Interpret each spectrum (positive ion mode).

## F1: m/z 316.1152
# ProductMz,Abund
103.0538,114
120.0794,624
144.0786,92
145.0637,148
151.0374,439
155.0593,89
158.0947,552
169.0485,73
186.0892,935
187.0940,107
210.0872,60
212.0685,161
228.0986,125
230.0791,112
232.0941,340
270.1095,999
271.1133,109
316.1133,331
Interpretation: Neutral losses: CH2O2 to 270.1095. Low-mass fragments fit 103.0538 C8H7+. No confident formula. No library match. Observed at 4.7 min.

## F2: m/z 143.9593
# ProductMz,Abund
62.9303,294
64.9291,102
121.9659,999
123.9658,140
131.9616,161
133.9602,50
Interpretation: Reads as inorganic or metal-containing ion. Observed at 12.6 min.

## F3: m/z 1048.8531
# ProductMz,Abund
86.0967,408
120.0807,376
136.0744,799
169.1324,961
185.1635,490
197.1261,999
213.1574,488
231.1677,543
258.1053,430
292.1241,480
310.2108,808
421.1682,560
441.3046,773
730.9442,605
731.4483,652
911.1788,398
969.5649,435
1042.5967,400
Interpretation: Low-mass fragments fit 120.0807 C8H10N+, 86.0967 C5H12N+. No confident formula. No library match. Observed at 5.2 min.

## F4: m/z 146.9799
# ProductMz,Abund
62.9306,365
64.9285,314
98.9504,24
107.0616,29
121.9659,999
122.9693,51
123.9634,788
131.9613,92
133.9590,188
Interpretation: Reads as inorganic or metal-containing ion. Observed at 13.1 min.

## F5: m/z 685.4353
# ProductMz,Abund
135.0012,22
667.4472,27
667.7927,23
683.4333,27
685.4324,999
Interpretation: Composition C42H63NaO4P+; not identified further. Another ion of the same compound would help confirm this. Observed at 11.8 min.

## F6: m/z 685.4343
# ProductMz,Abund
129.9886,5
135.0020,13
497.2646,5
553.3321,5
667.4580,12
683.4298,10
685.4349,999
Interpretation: Tentative composition C42H63NaO4P+. Another ion of the same compound would help confirm this. Observed at 11.8 min.

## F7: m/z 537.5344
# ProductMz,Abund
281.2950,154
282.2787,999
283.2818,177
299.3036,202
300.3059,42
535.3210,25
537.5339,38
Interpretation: Tentatively N-[2-(hexadecanoylamino)ethyl]hexadecanamide, CCCCCCCCCCCCCCCC(=O)NCCNC(=O)CCCCCCCCCCCCCCC or a related isomer (C34H68N2O2, [M+H]+). A better scan would help confirm this. Observed at 12.0 min.
Possible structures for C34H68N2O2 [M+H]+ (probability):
60% N-[2-(hexadecanoylamino)ethyl]hexadecanamide, CCCCCCCCCCCCCCCC(=O)NCCNC(=O)CCCCCCCCCCCCCCC
40% not listed
Peaks:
537.5339 C34H69N2O2+ precursor
282.2787 C18H36NO+
281.2950 C18H37N2+

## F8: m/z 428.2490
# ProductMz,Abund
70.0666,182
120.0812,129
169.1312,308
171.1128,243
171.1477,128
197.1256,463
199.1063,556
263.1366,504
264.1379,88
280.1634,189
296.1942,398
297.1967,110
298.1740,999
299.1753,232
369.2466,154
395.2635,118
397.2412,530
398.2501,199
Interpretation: Low-mass fragments fit 171.1128 C8H15N2O2+, 120.0812 C8H10N+. No confident formula. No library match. Observed at 4.4 min.

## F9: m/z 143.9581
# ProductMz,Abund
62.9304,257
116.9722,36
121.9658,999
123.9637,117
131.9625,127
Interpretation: Reads as inorganic or metal-containing ion. Observed at 12.0 min.

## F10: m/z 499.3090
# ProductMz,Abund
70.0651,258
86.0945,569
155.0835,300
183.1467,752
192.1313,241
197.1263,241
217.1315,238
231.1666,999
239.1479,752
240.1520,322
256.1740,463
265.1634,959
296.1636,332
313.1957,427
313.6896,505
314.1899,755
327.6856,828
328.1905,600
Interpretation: Low-mass fragments fit 70.0651 C4H8N+. No confident formula. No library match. Observed at 4.5 min.

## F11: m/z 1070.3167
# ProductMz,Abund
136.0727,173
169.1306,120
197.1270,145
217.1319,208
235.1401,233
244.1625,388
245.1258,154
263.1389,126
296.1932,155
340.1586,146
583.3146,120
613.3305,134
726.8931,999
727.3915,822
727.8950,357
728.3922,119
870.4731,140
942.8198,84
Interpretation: No confident formula. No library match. Observed at 5.4 min.

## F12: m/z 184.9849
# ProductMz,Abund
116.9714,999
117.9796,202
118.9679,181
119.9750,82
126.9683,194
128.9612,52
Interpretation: Reads as inorganic or metal-containing ion. Observed at 11.2 min.

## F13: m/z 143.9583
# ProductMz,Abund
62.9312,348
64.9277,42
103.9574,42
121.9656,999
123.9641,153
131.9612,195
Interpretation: Reads as inorganic or metal-containing ion. Observed at 12.0 min.

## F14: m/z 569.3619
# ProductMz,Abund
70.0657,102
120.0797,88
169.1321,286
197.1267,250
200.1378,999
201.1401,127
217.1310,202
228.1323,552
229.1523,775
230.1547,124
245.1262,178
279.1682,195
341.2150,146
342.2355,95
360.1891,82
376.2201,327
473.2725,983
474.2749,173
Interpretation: C27H49N6O7+; most likely C27H48N6O7 as [M+H]+. No structure assigned. A better scan would help confirm this. Observed at 4.4 min.
Peaks:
473.2725 C20H37N6O7+ (C7H12 lost)
342.2355 C12H32N5O6+
228.1323 C8H16N6O2+•
197.1267 C8H15N5O+•
120.0797 C8H10N+
70.0657 C4H8N+

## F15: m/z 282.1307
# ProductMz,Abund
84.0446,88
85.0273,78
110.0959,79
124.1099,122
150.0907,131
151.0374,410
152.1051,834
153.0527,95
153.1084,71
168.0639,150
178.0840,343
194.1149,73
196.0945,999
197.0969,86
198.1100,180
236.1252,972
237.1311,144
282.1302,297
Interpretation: Tentative composition C12H21NNaO5+. Another ion of the same compound would help confirm this. Observed at 4.7 min.
Peaks:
282.1302 C12H21NNaO5+ precursor
236.1252 C11H19NNaO3+ (CH2O2 lost)
198.1100 C8H17NNaO3+ (C4H4O2 lost)
196.0945 C8H15NNaO3+ (C4H6O2 lost)
194.1149 C9H17NNaO2+ (C3H4O3 lost)
178.0840 C8H13NNaO2+
153.0527 C6H10NaO3+
152.1051 C7H15NNaO+
151.0374 C6H8NaO3+
150.0907 C9H12NO+
124.1099 C6H15NNa+
110.0959 C7H12N+
85.0273 C4H5O2+
84.0446 C4H6NO+

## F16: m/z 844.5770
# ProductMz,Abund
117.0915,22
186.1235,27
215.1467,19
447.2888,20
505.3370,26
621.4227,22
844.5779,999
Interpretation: Tentative composition C47H84NNaO8P+. A better scan would help confirm this. Observed at 10.6 min.

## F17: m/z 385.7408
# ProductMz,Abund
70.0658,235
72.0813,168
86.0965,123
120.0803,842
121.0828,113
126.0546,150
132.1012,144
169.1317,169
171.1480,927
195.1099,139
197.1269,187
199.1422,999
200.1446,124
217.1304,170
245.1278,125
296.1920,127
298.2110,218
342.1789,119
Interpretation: Low-mass fragments fit 120.0803 C8H10N+, 86.0965 C5H12N+, 72.0813 C4H10N+, 70.0658 C4H8N+. No confident formula. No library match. Observed at 4.8 min.

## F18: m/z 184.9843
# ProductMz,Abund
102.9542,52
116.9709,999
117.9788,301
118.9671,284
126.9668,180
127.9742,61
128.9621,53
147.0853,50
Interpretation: Reads as inorganic or metal-containing ion. Observed at 11.2 min.

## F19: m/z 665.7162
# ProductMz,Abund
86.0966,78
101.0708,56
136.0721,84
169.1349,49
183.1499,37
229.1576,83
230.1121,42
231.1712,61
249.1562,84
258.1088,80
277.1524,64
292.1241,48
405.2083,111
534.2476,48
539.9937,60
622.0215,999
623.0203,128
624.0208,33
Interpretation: Low-mass fragments fit 101.0708 C4H9N2O+, 86.0966 C5H12N+. No confident formula. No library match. Observed at 5.0 min.

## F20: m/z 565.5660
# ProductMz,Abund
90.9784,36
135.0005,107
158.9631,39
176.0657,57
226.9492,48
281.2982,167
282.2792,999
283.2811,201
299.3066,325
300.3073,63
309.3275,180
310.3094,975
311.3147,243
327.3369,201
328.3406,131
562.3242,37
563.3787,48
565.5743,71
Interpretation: Tentatively N-[2-(hexadecanoylamino)ethyl]octadecanamide, CCCCCCCCCCCCCCCCCC(=O)NCCNC(=O)CCCCCCCCCCCCCCC or a related isomer (C36H72N2O2, [M+H]+). A better scan would help confirm this. Observed at 13.1 min.
Possible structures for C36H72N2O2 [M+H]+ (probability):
59% N-[2-(hexadecanoylamino)ethyl]octadecanamide, CCCCCCCCCCCCCCCCCC(=O)NCCNC(=O)CCCCCCCCCCCCCCC
41% not listed
Peaks:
327.3369 C20H43N2O+
310.3094 C20H40NO+
309.3275 C20H41N2+
299.3066 C18H39N2O+
282.2792 C18H36NO+

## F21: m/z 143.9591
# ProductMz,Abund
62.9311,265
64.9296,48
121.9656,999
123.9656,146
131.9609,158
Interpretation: Reads as inorganic or metal-containing ion. Observed at 12.6 min.

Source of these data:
Source given for the study: food fermentation metagenome
Instrument: maXis
Study design: Untargeted metabolomics of a wide range of commercial cheeses from the Global FoodOmics project, extracted with ethanol. The design compares cheese types and styles, with blanks and standards as controls.
Preparation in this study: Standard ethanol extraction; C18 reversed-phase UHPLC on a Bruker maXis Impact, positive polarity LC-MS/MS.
Run details: extract: ethanol; material: manchego cheese; method: C18 RP-UHPLC, positive, maXis Impact; food category: Cheese_sheep_hard
Title: GFOP - Food - Plate7 cheese
Accession: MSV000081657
